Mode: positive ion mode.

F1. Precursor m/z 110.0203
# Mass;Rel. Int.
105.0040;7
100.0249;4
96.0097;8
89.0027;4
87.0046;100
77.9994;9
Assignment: Probably not a sample metabolite as such: magnesium adduct ion, MgC2H4N3O+. (p = 0.92). Retention 446 s.

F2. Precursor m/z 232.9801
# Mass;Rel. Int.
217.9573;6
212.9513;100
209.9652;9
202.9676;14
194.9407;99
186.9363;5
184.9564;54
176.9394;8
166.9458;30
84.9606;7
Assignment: Likely inorganic or metal-containing ion. (p = 0.80). Retention 431 s.

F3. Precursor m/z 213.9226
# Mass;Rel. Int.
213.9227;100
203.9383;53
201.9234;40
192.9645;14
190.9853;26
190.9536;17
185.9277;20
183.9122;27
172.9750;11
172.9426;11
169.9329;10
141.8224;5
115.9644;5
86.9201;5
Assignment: Likely inorganic or metal-containing ion. (p = 0.80). Retention 416 s.

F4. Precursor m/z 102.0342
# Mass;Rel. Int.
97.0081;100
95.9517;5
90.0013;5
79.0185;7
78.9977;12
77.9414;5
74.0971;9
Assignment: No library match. No formula scored well. Retention 425 s.

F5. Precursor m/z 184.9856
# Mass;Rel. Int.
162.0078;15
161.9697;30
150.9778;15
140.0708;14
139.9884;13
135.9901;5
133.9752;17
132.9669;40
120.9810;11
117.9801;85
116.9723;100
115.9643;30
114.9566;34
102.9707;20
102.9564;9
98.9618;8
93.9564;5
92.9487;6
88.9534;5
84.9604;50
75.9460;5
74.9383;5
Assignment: Likely inorganic or metal-containing ion. (p = 0.80). Retention 454 s.

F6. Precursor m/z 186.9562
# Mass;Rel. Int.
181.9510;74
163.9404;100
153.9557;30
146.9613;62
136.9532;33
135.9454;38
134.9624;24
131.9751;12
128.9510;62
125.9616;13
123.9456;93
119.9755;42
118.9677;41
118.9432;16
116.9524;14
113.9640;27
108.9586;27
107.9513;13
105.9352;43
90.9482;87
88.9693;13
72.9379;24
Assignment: Likely inorganic or metal-containing ion. (p = 0.80). Retention 429 s.

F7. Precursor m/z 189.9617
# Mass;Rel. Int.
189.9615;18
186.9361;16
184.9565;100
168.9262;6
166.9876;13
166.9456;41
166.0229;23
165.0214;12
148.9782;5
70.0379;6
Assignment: Likely inorganic or metal-containing ion. (p = 0.80). Retention 416 s.

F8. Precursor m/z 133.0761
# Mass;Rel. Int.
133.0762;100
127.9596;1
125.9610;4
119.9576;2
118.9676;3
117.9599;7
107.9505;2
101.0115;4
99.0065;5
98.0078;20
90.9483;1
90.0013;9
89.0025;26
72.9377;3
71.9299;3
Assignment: Ion formula probably C8H9N2+. The call may need more than this one scan. Retention 450 s.

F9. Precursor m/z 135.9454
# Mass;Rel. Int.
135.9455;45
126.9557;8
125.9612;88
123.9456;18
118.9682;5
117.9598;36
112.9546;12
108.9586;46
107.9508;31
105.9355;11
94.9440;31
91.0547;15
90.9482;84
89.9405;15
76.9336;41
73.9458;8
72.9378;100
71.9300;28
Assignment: Likely inorganic or metal-containing ion. (p = 0.80). Retention 424 s.

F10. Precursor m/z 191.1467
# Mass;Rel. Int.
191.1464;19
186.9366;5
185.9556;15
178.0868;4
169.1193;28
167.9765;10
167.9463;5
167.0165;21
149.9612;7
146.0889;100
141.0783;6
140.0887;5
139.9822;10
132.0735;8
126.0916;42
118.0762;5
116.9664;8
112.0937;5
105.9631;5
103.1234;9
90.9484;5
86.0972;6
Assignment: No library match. No formula scored well. Neutral losses: C2H7N to 146.0889. Retention 434 s.

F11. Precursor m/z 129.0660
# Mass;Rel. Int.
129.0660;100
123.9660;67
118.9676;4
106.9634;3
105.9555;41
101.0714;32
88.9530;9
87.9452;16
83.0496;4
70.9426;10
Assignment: Ion formula C5H9N2O2+; adduct and structure open. Retention 411 s.

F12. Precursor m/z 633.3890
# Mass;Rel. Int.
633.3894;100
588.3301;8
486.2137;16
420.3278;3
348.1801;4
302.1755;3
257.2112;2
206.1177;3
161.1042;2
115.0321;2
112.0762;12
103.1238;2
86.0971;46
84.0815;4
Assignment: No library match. No formula scored well. Retention 447 s.

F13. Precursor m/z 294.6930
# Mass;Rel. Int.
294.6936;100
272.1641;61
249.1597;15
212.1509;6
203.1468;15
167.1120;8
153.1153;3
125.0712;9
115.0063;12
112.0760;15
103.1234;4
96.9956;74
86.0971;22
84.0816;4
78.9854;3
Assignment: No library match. No formula scored well. Retention 441 s.

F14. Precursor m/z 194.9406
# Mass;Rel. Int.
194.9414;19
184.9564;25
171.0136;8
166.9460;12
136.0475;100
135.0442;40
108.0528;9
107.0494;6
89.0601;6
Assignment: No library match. No formula scored well. Neutral losses: CO to 166.9460. Retention 434 s.

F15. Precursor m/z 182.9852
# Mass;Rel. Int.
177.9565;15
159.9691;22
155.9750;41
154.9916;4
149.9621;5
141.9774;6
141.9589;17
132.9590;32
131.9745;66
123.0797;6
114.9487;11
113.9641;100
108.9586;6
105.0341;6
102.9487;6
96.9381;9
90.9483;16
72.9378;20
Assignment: Likely inorganic or metal-containing ion. (p = 0.80). Retention 411 s.

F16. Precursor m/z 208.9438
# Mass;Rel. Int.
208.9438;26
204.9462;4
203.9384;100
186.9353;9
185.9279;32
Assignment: Likely inorganic or metal-containing ion. (p = 0.80). Retention 413 s.

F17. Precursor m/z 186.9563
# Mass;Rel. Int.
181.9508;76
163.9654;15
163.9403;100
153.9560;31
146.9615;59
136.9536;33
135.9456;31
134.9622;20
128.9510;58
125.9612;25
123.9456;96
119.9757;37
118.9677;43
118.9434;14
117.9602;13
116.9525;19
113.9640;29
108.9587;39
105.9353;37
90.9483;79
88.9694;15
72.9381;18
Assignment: Likely inorganic or metal-containing ion. (p = 0.80). Retention 453 s.

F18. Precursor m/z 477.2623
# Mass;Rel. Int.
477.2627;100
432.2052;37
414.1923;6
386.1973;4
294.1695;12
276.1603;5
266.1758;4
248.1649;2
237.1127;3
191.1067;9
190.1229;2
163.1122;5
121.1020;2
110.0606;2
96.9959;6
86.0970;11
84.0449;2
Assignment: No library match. No formula scored well. Neutral losses: C2H7N to 432.2052. Retention 448 s.

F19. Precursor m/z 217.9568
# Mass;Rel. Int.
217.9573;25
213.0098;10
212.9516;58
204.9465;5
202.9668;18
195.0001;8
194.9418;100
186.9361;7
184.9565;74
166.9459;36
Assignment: Likely inorganic or metal-containing ion. (p = 0.80). Retention 435 s.

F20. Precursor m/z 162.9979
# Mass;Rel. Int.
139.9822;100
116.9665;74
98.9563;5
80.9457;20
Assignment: Likely inorganic or metal-containing ion. (p = 0.80). Retention 415 s.

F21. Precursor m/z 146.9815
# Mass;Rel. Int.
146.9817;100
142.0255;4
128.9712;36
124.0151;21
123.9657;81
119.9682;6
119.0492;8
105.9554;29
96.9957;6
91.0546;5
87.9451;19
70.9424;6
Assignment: Likely inorganic or metal-containing ion. (p = 0.80). Retention 422 s.

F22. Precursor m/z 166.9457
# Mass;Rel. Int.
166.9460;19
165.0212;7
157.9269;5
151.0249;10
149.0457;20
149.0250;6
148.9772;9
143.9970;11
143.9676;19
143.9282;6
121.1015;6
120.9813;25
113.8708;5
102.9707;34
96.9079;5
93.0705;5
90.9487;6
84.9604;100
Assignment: Likely inorganic or metal-containing ion. (p = 0.80). Retention 434 s.

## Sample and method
Mass spectrometer: Q Exactive
This injection: run type: blank
Title: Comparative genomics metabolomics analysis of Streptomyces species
